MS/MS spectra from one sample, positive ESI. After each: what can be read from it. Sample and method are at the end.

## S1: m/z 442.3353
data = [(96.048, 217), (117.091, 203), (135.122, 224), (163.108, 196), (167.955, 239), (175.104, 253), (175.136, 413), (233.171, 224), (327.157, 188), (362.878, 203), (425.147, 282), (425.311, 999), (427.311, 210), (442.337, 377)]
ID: Composition C21H48NO8+; not identified further. This scan alone may not settle the call. It comes off at 4.1 min.

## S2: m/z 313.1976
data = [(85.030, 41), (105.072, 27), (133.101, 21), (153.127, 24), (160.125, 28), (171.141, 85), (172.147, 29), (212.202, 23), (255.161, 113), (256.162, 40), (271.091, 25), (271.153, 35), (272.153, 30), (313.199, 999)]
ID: Composition C15H30NaO5+; not identified further. This ion alone may not settle the call. It comes off at 4.1 min.

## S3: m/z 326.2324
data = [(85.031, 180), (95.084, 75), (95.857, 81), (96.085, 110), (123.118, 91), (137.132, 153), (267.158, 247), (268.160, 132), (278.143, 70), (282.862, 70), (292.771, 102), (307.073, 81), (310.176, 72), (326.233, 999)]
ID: Tentative composition C18H32NO4+. It comes off at 4.1 min.

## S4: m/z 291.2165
data = [(78.037, 154), (97.066, 169, "C6H9O+"), (99.080, 497, "C6H11O+"), (99.117, 164, "C7H15+"), (100.087, 144), (101.095, 129, "C6H13O+"), (115.075, 174, "C6H11O2+"), (117.091, 144, "C6H13O2+"), (157.122, 716, "C9H17O2+"), (158.130, 253), (159.142, 119), (175.130, 363), (212.928, 159), (291.216, 999, "precursor")]
ID: Ion C15H31O5+, likely [M+H]+ of C15H30O5; structure open. Confidence 0.83. It comes off at 4.1 min.
Candidates for C15H30O5 [M+H]+, with the chance of each: C=CCOCC(C)OCC(C)OCC(C)OCC(C)O: 30%; C=CCOCC(CC)(CO)COCC(CC)(CO)CO: 10%; 2-[2-[2-(2-prop-2-enoxypropoxy)propoxy]propoxy]propan-1-ol, C=CCOC(C)COC(C)COC(C)COC(C)CO: 6%; other: 54%

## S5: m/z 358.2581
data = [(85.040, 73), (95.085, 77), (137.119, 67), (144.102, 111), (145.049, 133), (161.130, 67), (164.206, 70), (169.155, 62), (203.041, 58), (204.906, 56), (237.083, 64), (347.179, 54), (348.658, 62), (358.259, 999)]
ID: Tentative composition C19H36NO5+. This scan alone may not settle the call. It comes off at 4.1 min.

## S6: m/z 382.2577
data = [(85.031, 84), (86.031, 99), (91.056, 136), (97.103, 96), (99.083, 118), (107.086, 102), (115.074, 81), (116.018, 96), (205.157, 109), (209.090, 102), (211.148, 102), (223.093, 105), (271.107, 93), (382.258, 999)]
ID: Tentative composition C21H36NO5+. It comes off at 4.1 min.

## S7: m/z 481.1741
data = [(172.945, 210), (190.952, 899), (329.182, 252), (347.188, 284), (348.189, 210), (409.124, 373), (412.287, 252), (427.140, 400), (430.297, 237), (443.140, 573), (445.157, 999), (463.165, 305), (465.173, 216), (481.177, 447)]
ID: Losses from the precursor: H2O to 463.165, 2 H2O to 445.157, 3 H2O to 427.140. It comes off at 4.2 min.

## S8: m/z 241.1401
data = [(99.042, 198, "C3H8NaO2+"), (121.100, 72), (127.112, 243, "C8H15O+"), (129.134, 54), (198.969, 198), (230.098, 252), (241.142, 999, "precursor")]
ID: Composition C11H22NaO4+; not identified further. Likely class: Glycerolipids. This ion alone may not settle the call. Confidence 0.98. It comes off at 4.2 min.

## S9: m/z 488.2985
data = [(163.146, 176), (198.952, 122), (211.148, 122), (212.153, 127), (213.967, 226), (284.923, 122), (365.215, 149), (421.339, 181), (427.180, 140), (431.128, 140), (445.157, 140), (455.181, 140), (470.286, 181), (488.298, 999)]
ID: Composition C26H43NNaO6+; not identified further. This ion alone may not settle the call. It comes off at 4.3 min.

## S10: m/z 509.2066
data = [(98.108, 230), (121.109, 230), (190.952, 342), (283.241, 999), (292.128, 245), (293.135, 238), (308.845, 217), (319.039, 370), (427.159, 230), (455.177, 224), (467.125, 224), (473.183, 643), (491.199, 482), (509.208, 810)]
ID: Losses from the precursor: H2O to 491.199, 2 H2O to 473.183, 3 H2O to 455.177. Tentative formulas, best first: C23H33N4O7S+ (score 0.13, explains 87%). It comes off at 4.3 min.

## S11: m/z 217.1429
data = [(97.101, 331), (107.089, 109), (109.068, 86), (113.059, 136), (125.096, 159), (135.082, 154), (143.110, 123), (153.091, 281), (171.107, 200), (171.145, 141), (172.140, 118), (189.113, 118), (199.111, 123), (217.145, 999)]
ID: [M+H]+ of C11H20O4; best candidate, uncertain: azelaic acid monoethyl ester, CCOC(=O)CCCCCCCC(=O)O. It comes off at 4.3 min.

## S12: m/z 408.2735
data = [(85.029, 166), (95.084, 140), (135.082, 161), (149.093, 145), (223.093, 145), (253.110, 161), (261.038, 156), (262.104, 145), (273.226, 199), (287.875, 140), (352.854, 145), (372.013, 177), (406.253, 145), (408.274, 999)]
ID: Tentative composition C23H38NO5+. This scan alone may not settle the call. Some main peaks are unassigned, so the spectrum may be mixed. It comes off at 4.3 min.

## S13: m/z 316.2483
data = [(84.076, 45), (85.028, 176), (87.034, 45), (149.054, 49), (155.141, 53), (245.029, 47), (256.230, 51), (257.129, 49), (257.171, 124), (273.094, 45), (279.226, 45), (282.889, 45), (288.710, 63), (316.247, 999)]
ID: Composition C17H34NO4+; not identified further. It comes off at 4.4 min.

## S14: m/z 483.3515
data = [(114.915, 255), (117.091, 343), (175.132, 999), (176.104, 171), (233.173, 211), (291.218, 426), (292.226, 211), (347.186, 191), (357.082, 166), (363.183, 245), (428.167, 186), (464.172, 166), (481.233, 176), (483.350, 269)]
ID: [M+H]+ of C24H50O9, probably PPG (8), CC(O)COC(C)COC(C)COC(C)COC(C)COC(C)COC(C)COC(C)CO. Some main peaks are unassigned, so the spectrum may be mixed. It comes off at 4.4 min.

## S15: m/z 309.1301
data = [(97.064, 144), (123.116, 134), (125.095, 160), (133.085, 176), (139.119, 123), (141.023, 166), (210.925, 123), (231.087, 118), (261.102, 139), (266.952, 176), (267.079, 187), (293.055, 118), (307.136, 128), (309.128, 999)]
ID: Tentative composition C14H22NaO6+. This ion alone may not settle the call. It comes off at 4.5 min.

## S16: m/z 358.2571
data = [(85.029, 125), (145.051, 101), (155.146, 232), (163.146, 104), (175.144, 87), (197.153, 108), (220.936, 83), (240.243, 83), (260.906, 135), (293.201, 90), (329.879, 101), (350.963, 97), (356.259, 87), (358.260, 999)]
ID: Small ions: 85.029 C4H5O2+. It comes off at 4.5 min.

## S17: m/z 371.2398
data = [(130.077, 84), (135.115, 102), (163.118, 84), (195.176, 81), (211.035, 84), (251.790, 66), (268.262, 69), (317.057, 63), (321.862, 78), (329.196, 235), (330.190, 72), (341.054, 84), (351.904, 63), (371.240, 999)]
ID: Composition C18H36NaO6+; not identified further. This ion alone may not settle the call. It comes off at 4.5 min.

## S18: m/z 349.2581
data = [(99.081, 440, "C6H11O+"), (100.085, 131), (113.061, 872, "C6H9O2+"), (115.078, 148), (117.093, 335, "C6H13O2+"), (135.105, 93), (157.122, 999, "C9H17O2+"), (158.123, 191), (175.136, 217), (185.074, 81), (215.165, 196, "C12H23O3+"), (263.094, 84), (289.970, 86), (349.256, 645, "precursor")]
ID: Composition C18H37O6+; not identified further. This scan alone may not settle the call. Confidence 0.93. It comes off at 4.6 min.

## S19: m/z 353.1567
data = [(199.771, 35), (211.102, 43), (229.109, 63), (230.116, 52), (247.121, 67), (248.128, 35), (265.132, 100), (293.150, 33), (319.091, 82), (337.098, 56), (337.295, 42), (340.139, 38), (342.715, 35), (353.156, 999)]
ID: Tentative composition C16H26NaO7+. This ion alone may not settle the call. It comes off at 4.6 min.

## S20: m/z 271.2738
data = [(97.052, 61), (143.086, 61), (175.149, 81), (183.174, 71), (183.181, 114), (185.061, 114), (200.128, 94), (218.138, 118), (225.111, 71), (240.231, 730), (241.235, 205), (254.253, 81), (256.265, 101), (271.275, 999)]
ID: Tentatively putrescine-C12:0, CCCCCCCCCCCC(=O)NCCCCN or a related isomer (C16H34N2O, [M+H]+). It comes off at 4.6 min.

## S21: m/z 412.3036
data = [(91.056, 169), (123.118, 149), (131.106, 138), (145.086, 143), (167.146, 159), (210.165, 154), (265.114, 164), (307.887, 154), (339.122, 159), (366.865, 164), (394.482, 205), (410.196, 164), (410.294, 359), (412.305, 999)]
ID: Tentative composition C23H42NO5+. This scan alone may not settle the call. It comes off at 4.7 min.

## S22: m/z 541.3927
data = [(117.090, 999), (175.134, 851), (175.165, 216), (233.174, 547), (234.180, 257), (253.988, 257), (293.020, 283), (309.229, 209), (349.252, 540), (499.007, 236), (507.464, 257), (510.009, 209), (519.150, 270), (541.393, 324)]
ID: Tentative composition C27H57O10+. Some main peaks are unassigned, so the spectrum may be mixed. It comes off at 4.7 min.

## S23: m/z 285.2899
data = [(113.061, 366), (123.080, 73, "C8H11O+"), (159.119, 75), (183.174, 67, "C12H23O+"), (213.100, 105), (215.014, 59), (230.884, 113), (240.231, 883, "C15H30NO+"), (241.235, 178), (241.290, 54), (242.222, 32), (251.168, 81), (266.894, 89), (285.289, 999, "precursor")]
ID: Ion C17H37N2O+, likely [M+H]+ of C17H36N2O; structure open. This scan alone may not settle the call. Confidence 0.77. It comes off at 4.7 min.
Candidates for C17H36N2O [M+H]+, with the chance of each: N-[2-(dimethylamino)ethyl]tridecanamide, CCCCCCCCCCCCC(=O)NCCN(C)C: 13%; N-[3-(Dimethylamino)propyl]dodecanamide, CCCCCCCCCCCC(=O)NCCCN(C)C: 7%; N-[3-(ethylamino)propyl]dodecanamide, CCCCCCCCCCCC(=O)NCCCNCC: 6%; other: 74%

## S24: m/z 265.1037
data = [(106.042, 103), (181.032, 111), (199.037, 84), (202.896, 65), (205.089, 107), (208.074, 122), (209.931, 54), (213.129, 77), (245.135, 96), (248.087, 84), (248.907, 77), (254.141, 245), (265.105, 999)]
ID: Tentative composition C12H18NaO5+. This ion alone may not settle the call. It comes off at 4.7 min.

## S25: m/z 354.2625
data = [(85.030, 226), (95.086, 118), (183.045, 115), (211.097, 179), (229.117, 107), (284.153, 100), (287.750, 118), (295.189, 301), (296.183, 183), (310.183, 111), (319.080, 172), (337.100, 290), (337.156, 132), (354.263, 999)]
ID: Tentative composition C20H36NO4+. It comes off at 4.7 min.

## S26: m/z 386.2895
data = [(85.029, 75, "C4H5O2+"), (86.036, 38), (91.043, 37), (95.085, 69, "C7H11+"), (96.089, 29), (109.100, 104, "C8H13+"), (123.117, 71, "C9H15+"), (165.164, 51, "C12H21+"), (183.173, 51, "C12H23O+"), (189.161, 91), (225.189, 29), (367.197, 30), (384.279, 34), (386.290, 999, "precursor")]
ID: Tentative composition C21H40NO5+. Confidence 0.69. It comes off at 4.7 min.
Candidates for C21H36O5 [M+NH4]+, with the chance of each: Carboprost, CCCCCC(C)(O)C=CC1C(O)CC(O)C1CC=CCCCC(=O)O: 8%; other: 92%

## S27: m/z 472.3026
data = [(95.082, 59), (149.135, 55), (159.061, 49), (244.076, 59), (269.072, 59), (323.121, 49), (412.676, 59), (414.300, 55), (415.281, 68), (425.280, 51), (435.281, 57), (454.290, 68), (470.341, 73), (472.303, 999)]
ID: Tentative composition C26H43NNaO5+. This scan alone may not settle the call. It comes off at 4.7 min.

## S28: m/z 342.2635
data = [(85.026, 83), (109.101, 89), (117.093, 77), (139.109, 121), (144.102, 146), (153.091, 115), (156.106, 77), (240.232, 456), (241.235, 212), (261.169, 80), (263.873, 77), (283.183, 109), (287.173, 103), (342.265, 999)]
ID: Tentative composition C19H36NO4+. This scan alone may not settle the call. It comes off at 4.8 min.

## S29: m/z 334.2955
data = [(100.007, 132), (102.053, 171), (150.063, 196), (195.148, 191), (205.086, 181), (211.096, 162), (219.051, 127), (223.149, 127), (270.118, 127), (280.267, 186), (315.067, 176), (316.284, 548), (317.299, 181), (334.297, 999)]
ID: Tentative composition C18H40NO4+. This ion alone may not settle the call. Some main peaks are unassigned, so the spectrum may be mixed. It comes off at 4.8 min.

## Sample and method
Source: Homo sapiens
MS platform: maXis
Clinical group: healthy
Time: Week 6
Method: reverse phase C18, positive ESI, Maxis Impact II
Material: skin swab, armpit
Title: Lululemon clothes study
